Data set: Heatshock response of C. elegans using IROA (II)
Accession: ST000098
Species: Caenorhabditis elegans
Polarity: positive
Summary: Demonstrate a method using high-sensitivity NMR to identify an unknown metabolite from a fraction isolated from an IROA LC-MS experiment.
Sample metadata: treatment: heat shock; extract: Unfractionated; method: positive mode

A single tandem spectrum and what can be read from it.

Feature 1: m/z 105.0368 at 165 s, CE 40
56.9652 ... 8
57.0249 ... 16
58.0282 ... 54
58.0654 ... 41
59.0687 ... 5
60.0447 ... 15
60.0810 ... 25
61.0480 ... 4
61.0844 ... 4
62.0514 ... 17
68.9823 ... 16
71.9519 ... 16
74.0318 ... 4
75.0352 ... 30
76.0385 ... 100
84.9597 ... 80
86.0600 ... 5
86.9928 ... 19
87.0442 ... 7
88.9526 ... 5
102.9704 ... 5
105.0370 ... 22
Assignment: Best ion formula, uncertain: C4H9OS+. This ion alone may not settle the call. Much of the strong signal is not assigned to this ion.
